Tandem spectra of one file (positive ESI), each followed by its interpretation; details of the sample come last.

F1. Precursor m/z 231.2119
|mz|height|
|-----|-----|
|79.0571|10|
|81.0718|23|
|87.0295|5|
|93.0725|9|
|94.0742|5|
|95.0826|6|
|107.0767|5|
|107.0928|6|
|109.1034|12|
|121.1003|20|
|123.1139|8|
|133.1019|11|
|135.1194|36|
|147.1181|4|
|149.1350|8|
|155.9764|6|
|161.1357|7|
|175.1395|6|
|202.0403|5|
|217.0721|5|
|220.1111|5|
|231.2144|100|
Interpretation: The ion is C17H27+. A better scan would help confirm this. Retention 6.0 min.

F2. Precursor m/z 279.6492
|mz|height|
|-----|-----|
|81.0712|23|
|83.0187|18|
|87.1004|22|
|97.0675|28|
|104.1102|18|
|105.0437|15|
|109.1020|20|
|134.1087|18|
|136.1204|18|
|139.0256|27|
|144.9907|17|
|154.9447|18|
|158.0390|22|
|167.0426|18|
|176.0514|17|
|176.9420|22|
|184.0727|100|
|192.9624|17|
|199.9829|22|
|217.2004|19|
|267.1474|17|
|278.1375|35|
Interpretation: Unassigned. Retention 5.8 min.

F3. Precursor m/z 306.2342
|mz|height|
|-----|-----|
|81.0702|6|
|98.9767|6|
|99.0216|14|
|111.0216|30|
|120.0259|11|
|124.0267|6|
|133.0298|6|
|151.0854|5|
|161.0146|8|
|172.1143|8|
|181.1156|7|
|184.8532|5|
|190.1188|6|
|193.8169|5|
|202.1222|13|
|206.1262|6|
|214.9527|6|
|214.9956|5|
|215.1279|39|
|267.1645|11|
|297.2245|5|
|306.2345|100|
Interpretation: Low-mass fragments fit 81.0702 C6H9+. Retention 5.9 min.

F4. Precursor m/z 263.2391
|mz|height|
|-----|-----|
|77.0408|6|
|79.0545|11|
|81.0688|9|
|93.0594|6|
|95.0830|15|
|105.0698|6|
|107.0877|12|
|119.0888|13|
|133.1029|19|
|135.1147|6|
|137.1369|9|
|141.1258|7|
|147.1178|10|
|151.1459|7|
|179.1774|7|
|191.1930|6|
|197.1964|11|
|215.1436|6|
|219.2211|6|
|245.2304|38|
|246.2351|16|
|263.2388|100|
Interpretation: The ion is C18H31O+. Retention 6.0 min.

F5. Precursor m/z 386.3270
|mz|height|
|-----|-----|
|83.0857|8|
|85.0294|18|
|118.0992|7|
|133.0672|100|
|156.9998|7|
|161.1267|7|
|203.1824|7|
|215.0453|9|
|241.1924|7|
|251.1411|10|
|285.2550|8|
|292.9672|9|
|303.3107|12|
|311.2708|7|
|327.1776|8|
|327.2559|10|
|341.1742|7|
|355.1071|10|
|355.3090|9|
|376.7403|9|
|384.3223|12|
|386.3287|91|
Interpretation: Ion formula probably C22H44NO4+. A better scan would help confirm this. Retention 5.8 min.

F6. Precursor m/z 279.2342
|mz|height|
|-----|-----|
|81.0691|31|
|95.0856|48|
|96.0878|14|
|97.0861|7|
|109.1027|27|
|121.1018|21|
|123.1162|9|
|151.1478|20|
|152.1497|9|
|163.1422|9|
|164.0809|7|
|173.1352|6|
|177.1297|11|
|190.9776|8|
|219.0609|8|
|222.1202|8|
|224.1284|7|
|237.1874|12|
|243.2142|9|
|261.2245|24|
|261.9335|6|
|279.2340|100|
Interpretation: The ion is C18H31O2+. Retention 5.8 min.

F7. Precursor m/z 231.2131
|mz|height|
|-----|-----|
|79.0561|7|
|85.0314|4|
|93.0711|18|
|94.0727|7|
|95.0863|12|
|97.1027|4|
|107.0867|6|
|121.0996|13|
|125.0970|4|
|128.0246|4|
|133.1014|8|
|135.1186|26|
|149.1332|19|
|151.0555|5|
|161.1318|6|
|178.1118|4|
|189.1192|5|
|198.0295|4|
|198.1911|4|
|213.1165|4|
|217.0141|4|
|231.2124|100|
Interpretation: Ion formula probably C17H27+. Retention 6.1 min.

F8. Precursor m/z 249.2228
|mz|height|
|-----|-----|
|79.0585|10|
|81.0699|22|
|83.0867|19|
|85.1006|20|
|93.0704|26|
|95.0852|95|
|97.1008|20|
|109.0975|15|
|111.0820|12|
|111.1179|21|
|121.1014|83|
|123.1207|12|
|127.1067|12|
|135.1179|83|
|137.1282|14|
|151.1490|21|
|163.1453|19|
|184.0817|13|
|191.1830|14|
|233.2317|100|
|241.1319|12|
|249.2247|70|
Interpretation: Ion formula probably C17H29O+. Estimated probability 0.59. Retention 5.7 min.
Possible structures for C17H28O [M+H]+ (probability): CC1CC(C2CC3CC2C(C)C3(C)C)CCC1=O: 0.05 | CC1(C)CCCC2(C)C3CC=CC(O)C3CCC12: 0.04 | CC1CC(C2CC3CCC2(C)C3(C)C)CCC1=O: 0.03 | CC1(C)CCCC2(C)C(C=CCO)C3CCC2C31: 0.03 | something else: 0.85
Annotated peaks: 249.2247 precursor | 151.1490 C11H19+ | 135.1179 C10H15+ | 121.1014 C9H13+ | 111.1179 C8H15+ | 111.0820 C7H11O+ | 97.1008 C7H13+ | 95.0852 C7H11+ | 93.0704 C7H9+ | 85.1006 C6H13+ | 83.0867 C6H11+ | 81.0699 C6H9+

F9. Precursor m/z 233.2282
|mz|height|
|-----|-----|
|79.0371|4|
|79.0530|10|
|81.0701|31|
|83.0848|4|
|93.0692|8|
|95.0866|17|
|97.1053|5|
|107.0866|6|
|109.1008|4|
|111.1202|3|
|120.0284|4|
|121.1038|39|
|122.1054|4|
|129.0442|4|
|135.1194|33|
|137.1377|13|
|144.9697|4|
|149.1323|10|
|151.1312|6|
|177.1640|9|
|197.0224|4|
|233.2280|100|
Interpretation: The ion is C17H29+. A better scan would help confirm this. Retention 5.9 min.

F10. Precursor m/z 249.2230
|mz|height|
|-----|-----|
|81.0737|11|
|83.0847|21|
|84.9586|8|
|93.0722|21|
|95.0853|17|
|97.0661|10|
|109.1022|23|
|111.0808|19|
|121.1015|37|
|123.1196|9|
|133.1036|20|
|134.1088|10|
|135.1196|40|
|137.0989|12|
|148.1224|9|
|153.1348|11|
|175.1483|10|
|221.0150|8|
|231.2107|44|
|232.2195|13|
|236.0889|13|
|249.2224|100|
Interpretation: The ion is C17H29O+. Retention 6.0 min.

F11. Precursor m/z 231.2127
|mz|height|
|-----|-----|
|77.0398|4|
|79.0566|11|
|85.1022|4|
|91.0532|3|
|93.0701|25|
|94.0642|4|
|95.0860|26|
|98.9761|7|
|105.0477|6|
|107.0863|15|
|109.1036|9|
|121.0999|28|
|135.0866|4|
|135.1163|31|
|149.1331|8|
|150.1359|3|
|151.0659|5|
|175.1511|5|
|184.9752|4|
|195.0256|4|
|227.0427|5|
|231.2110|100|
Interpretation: The ion is C17H27+. A better scan would help confirm this. Retention 6.1 min.

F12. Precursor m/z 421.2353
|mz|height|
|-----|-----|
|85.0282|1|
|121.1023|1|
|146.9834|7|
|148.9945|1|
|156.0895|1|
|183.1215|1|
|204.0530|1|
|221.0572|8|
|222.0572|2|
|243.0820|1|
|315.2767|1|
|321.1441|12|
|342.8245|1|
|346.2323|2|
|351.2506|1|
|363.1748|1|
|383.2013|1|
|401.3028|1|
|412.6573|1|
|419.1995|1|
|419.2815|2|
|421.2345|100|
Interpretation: [M+Na]+ of C18H39O7P; best candidate, uncertain: Tri(butoxyethyl)phosphate, CCCCOCCOP(=O)(OCCOCCCC)OCCOCCCC. Likely class: Organic phosphoric acids and derivatives. Estimated probability 0.56. Retention 5.9 min.
Possible structures for C18H39O7P [M+Na]+ (probability): Tri(butoxyethyl)phosphate, CCCCOCCOP(=O)(OCCOCCCC)OCCOCCCC: 0.61 | something else: 0.39
Annotated peaks: 421.2345 precursor | 321.1441 C12H27NaO6P+ | 146.9834 C2H5NaO4P+ | 121.1023 C9H13+ | 85.0282 C4H5O2+

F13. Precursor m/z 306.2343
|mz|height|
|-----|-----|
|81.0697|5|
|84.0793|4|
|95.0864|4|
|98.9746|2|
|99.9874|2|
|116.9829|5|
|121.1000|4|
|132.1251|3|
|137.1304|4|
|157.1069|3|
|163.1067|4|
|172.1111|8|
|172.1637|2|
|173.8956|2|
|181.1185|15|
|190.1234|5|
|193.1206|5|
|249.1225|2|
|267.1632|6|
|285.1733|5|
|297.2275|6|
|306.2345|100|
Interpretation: Low-mass fragments fit 95.0864 C7H11+. Retention 5.7 min.

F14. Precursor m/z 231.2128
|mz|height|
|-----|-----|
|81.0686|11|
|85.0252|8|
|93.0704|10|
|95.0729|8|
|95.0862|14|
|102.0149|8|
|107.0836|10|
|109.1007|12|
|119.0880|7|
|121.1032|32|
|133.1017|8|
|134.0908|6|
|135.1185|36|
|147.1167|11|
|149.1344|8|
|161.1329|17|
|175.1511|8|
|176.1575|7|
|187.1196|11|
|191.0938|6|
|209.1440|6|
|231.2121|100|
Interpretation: Ion formula probably C17H27+. Estimated probability 0.77. Retention 6.0 min.
Possible structures for C17H26 [M+H]+ (probability): 9,13-dimethyltetracyclo[7.6.0.04,10.010,14]pentadec-13-ene, CC1=C2CC3CCC4CCCCC3(C)C24CC1: 0.07 | C=CCCC1=C(C)CCC2=C(C)CCCC12C: 0.04 | something else: 0.89
Annotated peaks: 231.2121 precursor | 176.1575 C13H20+• | 161.1329 C12H17+ | 149.1344 C11H17+ | 147.1167 C11H15+ | 135.1185 C10H15+ | 133.1017 C10H13+ | 121.1032 C9H13+ | 109.1007 C8H13+ | 95.0862 C7H11+ | 93.0704 C7H9+

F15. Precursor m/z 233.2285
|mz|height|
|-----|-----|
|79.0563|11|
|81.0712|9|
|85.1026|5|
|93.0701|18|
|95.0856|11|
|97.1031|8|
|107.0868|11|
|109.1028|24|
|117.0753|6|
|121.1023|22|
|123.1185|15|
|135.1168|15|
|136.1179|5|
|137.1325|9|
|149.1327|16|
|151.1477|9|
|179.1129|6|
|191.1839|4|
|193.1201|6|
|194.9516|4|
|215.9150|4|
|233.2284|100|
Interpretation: Ion formula probably C17H29+. Estimated probability 0.80. Retention 5.7 min.
Possible structures for C17H28 [M+H]+ (probability): C=C1CCC2C(CC3C1CCC3(C)C)C2(C)C: 0.07 | 3-(1,5-dimethylcyclohex-2-en-1-yl)spiro[4.4]nonane, CC1CC=CC(C)(C2CCC3(CCCC3)C2)C1: 0.05 | Aplotaxene, C=CCCCCCC=CCC=CCC=CCC: 0.04 | something else: 0.84
Annotated peaks: 233.2284 precursor | 149.1327 C11H17+ | 137.1325 C10H17+ | 135.1168 C10H15+ | 123.1185 C9H15+ | 121.1023 C9H13+ | 109.1028 C8H13+ | 107.0868 C8H11+ | 97.1031 C7H13+ | 95.0856 C7H11+ | 93.0701 C7H9+ | 85.1026 C6H13+ | 81.0712 C6H9+

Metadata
Source: Homo sapiens
Acquired on: impact
Study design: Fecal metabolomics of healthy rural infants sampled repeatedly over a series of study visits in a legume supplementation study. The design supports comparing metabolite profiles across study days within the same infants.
Clinical group: healthy
Extract: ethanol-water (9:1)
Method: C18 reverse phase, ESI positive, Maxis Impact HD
Time: day 6
Material: feces
Project: Malawi Legume Study
Tags: Stool, metabolomics
